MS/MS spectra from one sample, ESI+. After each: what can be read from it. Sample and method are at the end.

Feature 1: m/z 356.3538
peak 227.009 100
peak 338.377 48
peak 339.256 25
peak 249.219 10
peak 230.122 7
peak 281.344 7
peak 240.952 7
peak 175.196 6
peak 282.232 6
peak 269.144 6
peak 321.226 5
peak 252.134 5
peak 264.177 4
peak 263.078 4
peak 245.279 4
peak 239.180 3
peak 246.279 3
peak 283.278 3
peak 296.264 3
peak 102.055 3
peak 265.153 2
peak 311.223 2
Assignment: Best ion formula, uncertain: C22H46NO2+. Some main peaks are unassigned, so the spectrum may be mixed. It comes off at 6.5 min.

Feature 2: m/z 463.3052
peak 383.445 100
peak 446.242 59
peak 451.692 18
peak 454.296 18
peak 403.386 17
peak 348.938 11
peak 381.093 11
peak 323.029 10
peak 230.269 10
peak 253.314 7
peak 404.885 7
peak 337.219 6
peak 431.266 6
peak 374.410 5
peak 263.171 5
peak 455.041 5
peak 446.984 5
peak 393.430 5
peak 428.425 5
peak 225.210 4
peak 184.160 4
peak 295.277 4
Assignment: Composition C25H44NaO6+; not identified further. This ion alone may not settle the call. Some main peaks are unassigned, so the spectrum may be mixed. It comes off at 7.1 min.

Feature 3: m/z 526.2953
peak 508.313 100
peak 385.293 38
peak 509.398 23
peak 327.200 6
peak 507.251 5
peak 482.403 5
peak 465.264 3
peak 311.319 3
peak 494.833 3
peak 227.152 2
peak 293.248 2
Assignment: Composition C27H45NO7P+; not identified further. This scan alone may not settle the call. Some main peaks are unassigned, so the spectrum may be mixed. It comes off at 6.9 min.

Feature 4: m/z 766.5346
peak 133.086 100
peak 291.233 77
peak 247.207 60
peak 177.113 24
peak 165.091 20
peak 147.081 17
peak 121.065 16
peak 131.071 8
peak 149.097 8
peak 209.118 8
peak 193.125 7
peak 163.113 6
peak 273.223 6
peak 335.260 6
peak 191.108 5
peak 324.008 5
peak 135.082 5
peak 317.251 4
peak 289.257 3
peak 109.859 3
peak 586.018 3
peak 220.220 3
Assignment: [M+NH4]+ of C39H72O13; a weak lead is CCCCCCCCCc1ccc(OCCOCCOCCOCCOCCOCCOCCOCCOCCOCCOCCOCCO)cc1 or something close to it. Class: Phenol ethers. Estimated probability 0.52. It comes off at 6.4 min.
Structure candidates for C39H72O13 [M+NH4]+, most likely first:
  CCCCCCCCCc1ccc(OCCOCCOCCOCCOCCOCCOCCOCCOCCOCCOCCOCCO)cc1 (0.36)
  CCC(C)CCC(CC)c1ccc(OCCOCCOCCOCCOCCOCCOCCOCCOCCOCCOCCOCCO)cc1 (0.04)
  CCCCCCC(C)(C)c1ccc(OCCOCCOCCOCCOCCOCCOCCOCCOCCOCCOCCOCCO)cc1 (0.03)
  other (0.57)

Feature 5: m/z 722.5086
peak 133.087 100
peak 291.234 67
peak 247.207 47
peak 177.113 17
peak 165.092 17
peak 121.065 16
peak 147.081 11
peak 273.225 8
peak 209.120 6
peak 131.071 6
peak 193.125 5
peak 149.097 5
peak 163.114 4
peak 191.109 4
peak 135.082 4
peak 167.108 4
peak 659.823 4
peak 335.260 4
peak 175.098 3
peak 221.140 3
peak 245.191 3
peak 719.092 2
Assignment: [M+NH4]+ of C37H68O12; a weak lead is CCCCCCCCCc1ccc(OCCOCCOCCOCCOCCOCCOCCOCCOCCOCCOCCO)cc1 or something close to it. Class: Phenol ethers. Estimated probability 0.53. It comes off at 6.4 min.
Structure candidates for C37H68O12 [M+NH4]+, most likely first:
  CCCCCCCCCc1ccc(OCCOCCOCCOCCOCCOCCOCCOCCOCCOCCOCCO)cc1 (0.39)
  CCCCCCC(C)(C)c1ccc(OCCOCCOCCOCCOCCOCCOCCOCCOCCOCCOCCO)cc1 (0.05)
  CCC(C)CCC(CC)c1ccc(OCCOCCOCCOCCOCCOCCOCCOCCOCCOCCOCCO)cc1 (0.05)
  CCCCCC(C)(CC)c1ccc(OCCOCCOCCOCCOCCOCCOCCOCCOCCOCCOCCO)cc1 (0.04)
  other (0.47)

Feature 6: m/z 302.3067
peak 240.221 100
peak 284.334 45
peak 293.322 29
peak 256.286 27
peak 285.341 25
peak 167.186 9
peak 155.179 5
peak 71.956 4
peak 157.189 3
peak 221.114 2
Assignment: Composition C18H40NO2+; not identified further. Some main peaks are unassigned, so the spectrum may be mixed. It comes off at 6.8 min.

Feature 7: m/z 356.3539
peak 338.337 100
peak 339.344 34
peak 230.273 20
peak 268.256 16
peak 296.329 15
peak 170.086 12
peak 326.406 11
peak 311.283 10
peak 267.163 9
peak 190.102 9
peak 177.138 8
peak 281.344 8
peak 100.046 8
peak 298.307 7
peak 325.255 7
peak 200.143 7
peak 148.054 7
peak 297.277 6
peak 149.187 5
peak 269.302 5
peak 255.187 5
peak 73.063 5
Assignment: Best ion formula, uncertain: C22H46NO2+. Some main peaks are unassigned, so the spectrum may be mixed. It comes off at 7.0 min.

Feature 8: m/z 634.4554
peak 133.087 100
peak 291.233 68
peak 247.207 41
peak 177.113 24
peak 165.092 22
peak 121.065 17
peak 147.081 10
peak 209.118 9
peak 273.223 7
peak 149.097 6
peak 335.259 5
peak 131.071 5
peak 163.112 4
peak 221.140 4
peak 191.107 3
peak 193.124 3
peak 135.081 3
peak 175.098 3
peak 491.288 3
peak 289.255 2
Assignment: Tentatively Nonoxynol-9, CCCCCCCCCc1ccc(OCCOCCOCCOCCOCCOCCOCCOCCOCCO)cc1 (C33H60O10, [M+NH4]+). Class: Phenol ethers. Estimated probability 0.52. It comes off at 6.6 min.
Structure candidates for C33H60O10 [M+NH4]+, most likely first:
  Nonoxynol-9, CCCCCCCCCc1ccc(OCCOCCOCCOCCOCCOCCOCCOCCOCCO)cc1 (0.52)
  CCC(C)CCC(CC)c1ccc(OCCOCCOCCOCCOCCOCCOCCOCCOCCO)cc1 (0.07)
  CCC(C)CC(C)(CC)c1ccc(OCCOCCOCCOCCOCCOCCOCCOCCOCCO)cc1 (0.06)
  CCCCCCC(C)(C)c1ccc(OCCOCCOCCOCCOCCOCCOCCOCCOCCO)cc1 (0.05)
  other (0.30)

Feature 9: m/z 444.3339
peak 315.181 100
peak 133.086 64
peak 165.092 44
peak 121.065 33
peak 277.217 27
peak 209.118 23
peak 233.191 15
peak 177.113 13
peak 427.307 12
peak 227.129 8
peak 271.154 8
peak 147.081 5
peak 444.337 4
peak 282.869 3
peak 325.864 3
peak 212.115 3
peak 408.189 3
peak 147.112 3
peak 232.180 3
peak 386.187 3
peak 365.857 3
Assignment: Neutral losses: NH3 to 427.307. Likely CC(C)(C)CC(C)(C)c1ccc(OCCOCCOCCOCCOCCO)cc1 (C24H42O6, [M+NH4]+). Class: Benzene and substituted derivatives. Estimated probability 0.71. It comes off at 6.3 min.
Structure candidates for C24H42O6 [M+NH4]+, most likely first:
  CC(C)(C)CC(C)(C)c1ccc(OCCOCCOCCOCCOCCO)cc1 (0.71)
  CCCCCC(C)(C)c1ccc(OCCOCCOCCOCCOCCO)cc1 (0.04)
  other (0.25)

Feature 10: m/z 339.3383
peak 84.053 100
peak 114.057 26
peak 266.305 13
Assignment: Composition C21H43N2O+; not identified further. This scan alone may not settle the call. Some main peaks are unassigned, so the spectrum may be mixed. It comes off at 6.8 min.

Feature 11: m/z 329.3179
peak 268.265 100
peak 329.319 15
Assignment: Composition C19H41N2O2+; not identified further. This scan alone may not settle the call. Estimated probability 0.94. It comes off at 7.0 min.
Structure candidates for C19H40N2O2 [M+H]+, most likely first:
  N,N-dimethyl-3-(tetradecanoylamino)propan-1-amine oxide, CCCCCCCCCCCCCC(=O)NCCC[N+](C)(C)[O-] (0.30)
  N-[2-(2-hydroxyethylamino)ethyl]pentadecanamide, CCCCCCCCCCCCCCC(=O)NCCNCCO (0.03)
  other (0.67)

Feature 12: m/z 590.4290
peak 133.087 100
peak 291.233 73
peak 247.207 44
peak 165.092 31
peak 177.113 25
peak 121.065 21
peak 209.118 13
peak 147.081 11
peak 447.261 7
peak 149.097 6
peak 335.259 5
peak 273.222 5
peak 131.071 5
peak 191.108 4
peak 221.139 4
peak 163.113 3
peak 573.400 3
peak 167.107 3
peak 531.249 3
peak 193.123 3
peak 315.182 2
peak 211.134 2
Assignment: [M+NH4]+ of C31H56O9; a weak lead is CCCCCCCCCc1ccc(OCCOCCOCCOCCOCCOCCOCCOCCO)cc1 or something close to it. Estimated probability 0.52. It comes off at 6.7 min.
Structure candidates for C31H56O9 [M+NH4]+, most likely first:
  CCCCCCCCCc1ccc(OCCOCCOCCOCCOCCOCCOCCOCCO)cc1 (0.32)
  CCCCCCC(C)(C)c1ccc(OCCOCCOCCOCCOCCOCCOCCOCCO)cc1 (0.06)
  CCC(C)CCC(CC)c1ccc(OCCOCCOCCOCCOCCOCCOCCOCCO)cc1 (0.04)
  CCCCC(CCCC)c1ccc(OCCOCCOCCOCCOCCOCCOCCOCCO)cc1 (0.04)
  CCCCCC(C)(CC)c1ccc(OCCOCCOCCOCCOCCOCCOCCOCCO)cc1 (0.03)
  other (0.51)

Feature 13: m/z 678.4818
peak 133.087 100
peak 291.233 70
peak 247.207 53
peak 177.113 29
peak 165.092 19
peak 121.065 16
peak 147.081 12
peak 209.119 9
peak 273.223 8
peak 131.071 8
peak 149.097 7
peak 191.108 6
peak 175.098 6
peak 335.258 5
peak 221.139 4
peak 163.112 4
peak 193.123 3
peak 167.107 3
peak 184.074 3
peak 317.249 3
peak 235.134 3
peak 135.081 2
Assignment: [M+NH4]+ of C35H64O11; a weak lead is CCCCCCCCCc1ccc(OCCOCCOCCOCCOCCOCCOCCOCCOCCOCCO)cc1 or something close to it. Class: Phenol ethers. Estimated probability 0.53. It comes off at 6.6 min.
Structure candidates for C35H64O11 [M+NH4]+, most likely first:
  CCCCCCCCCc1ccc(OCCOCCOCCOCCOCCOCCOCCOCCOCCOCCO)cc1 (0.34)
  CC(C)CC(C)CC(C)c1ccc(OCCOCCOCCOCCOCCOCCOCCOCCOCCOCCO)cc1 (0.06)
  CCC(C)CCC(CC)c1ccc(OCCOCCOCCOCCOCCOCCOCCOCCOCCOCCO)cc1 (0.06)
  CCCCCCC(C)(C)c1ccc(OCCOCCOCCOCCOCCOCCOCCOCCOCCOCCO)cc1 (0.04)
  CC(C)CCCCCCc1ccc(OCCOCCOCCOCCOCCOCCOCCOCCOCCOCCO)cc1 (0.03)
  other (0.47)

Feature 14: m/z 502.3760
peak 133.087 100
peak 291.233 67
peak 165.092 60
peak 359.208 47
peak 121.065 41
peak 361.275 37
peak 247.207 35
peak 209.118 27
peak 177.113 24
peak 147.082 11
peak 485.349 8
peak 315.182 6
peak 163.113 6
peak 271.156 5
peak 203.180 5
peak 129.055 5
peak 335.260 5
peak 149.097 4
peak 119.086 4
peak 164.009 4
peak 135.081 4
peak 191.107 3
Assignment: [M+NH4]+ of C27H48O7; a weak lead is CCCCCCCCCc1ccc(OCCOCCOCCOCCOCCOCCO)cc1 or something close to it. Estimated probability 0.51. It comes off at 6.8 min.
Structure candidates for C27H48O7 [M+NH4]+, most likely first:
  CCCCCCCCCc1ccc(OCCOCCOCCOCCOCCOCCO)cc1 (0.21)
  CCCCCCC(C)(C)c1ccc(OCCOCCOCCOCCOCCOCCO)cc1 (0.09)
  other (0.70)

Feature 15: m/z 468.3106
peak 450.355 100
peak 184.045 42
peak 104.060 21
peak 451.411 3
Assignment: Best ion formula, uncertain: C22H47NO7P+. Some main peaks are unassigned, so the spectrum may be mixed. It comes off at 6.3 min.

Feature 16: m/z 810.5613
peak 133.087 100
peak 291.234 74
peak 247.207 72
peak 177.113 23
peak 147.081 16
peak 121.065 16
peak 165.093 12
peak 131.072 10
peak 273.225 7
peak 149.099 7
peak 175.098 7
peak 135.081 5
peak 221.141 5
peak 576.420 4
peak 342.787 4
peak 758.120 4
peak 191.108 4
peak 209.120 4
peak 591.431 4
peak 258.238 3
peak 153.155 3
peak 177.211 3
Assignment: [M+NH4]+ of C41H76O14; a weak lead is CCCCCCCCCc1ccc(OCCOCCOCCOCCOCCOCCOCCOCCOCCOCCOCCOCCOCCO)cc1 or something close to it. Class: Phenol ethers. Estimated probability 0.52. It comes off at 6.4 min.
Structure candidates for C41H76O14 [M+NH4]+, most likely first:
  CCCCCCCCCc1ccc(OCCOCCOCCOCCOCCOCCOCCOCCOCCOCCOCCOCCOCCO)cc1 (0.38)
  CCC(C)CCC(CC)c1ccc(OCCOCCOCCOCCOCCOCCOCCOCCOCCOCCOCCOCCOCCO)cc1 (0.06)
  CCCCCCC(C)(C)c1ccc(OCCOCCOCCOCCOCCOCCOCCOCCOCCOCCOCCOCCOCCO)cc1 (0.05)
  CCCCCC(C)(CC)c1ccc(OCCOCCOCCOCCOCCOCCOCCOCCOCCOCCOCCOCCOCCO)cc1 (0.04)
  other (0.47)

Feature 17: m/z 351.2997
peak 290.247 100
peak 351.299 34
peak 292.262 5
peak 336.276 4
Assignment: Best ion formula, uncertain: C19H40N2NaO2+. Class: Fatty Acyls. Estimated probability 0.68. It comes off at 6.6 min.
Structure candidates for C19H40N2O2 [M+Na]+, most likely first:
  N,N-dimethyl-3-(tetradecanoylamino)propan-1-amine oxide, CCCCCCCCCCCCCC(=O)NCCC[N+](C)(C)[O-] (0.30)
  other (0.70)

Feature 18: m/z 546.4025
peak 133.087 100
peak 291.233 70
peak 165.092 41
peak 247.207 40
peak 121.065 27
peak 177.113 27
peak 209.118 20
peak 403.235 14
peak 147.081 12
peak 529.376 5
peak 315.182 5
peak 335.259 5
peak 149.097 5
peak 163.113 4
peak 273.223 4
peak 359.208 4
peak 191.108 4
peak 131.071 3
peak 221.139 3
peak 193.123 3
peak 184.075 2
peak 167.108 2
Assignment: [M+NH4]+ of C29H52O8; a weak lead is CCCCCCCCCc1ccc(OCCOCCOCCOCCOCCOCCOCCO)cc1 or something close to it. Estimated probability 0.51. It comes off at 6.8 min.
Structure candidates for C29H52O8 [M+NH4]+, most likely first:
  CCCCCCCCCc1ccc(OCCOCCOCCOCCOCCOCCOCCO)cc1 (0.21)
  CCCCCCC(C)(C)c1ccc(OCCOCCOCCOCCOCCOCCOCCO)cc1 (0.17)
  other (0.62)

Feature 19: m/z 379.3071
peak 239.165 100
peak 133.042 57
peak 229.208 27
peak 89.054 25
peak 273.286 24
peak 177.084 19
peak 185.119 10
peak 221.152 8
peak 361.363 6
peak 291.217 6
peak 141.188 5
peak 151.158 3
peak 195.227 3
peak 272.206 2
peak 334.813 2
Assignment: Composition C20H43O6+; not identified further. This scan alone may not settle the call. Some main peaks are unassigned, so the spectrum may be mixed. It comes off at 6.3 min.

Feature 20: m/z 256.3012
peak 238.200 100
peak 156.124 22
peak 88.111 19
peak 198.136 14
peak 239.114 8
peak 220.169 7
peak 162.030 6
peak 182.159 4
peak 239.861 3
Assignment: Best ion formula, uncertain: C17H38N+. This scan alone may not settle the call. Some main peaks are unassigned, so the spectrum may be mixed. It comes off at 6.9 min.

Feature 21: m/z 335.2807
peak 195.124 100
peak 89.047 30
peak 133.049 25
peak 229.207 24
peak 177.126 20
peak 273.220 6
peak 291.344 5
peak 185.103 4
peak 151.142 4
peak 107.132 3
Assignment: [M+H]+ of C18H38O5; a weak lead is 2-[2-[2-(2-decoxyethoxy)ethoxy]ethoxy]ethanol, CCCCCCCCCCOCCOCCOCCOCCO or something close to it. Class: Organooxygen compounds. This scan alone may not settle the call. Estimated probability 0.57. It comes off at 6.5 min.
Structure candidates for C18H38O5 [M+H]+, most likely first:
  2-[2-[2-(2-decoxyethoxy)ethoxy]ethoxy]ethanol, CCCCCCCCCCOCCOCCOCCOCCO (0.57)
  2-[2-[2-[2-(8-methylnonoxy)ethoxy]ethoxy]ethoxy]ethanol, CC(C)CCCCCCCOCCOCCOCCOCCO (0.05)
  other (0.38)

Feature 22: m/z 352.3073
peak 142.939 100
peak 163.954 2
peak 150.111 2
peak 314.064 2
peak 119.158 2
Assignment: Best ion formula, uncertain: C18H42NO5+. This ion alone may not settle the call. Some main peaks are unassigned, so the spectrum may be mixed. It comes off at 6.5 min.

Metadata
Organism or sample type: Homo sapiens
Instrument: LTQ Orbitrap Velos
Study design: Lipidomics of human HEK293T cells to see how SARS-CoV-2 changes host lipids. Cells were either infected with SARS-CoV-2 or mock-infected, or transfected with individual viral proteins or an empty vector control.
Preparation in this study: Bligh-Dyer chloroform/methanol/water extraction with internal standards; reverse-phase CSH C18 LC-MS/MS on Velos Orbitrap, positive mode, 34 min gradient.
Treatment: viral protein orf8 plasmid
Strain: HEK293T
Time: 48 h
Material: cells
Data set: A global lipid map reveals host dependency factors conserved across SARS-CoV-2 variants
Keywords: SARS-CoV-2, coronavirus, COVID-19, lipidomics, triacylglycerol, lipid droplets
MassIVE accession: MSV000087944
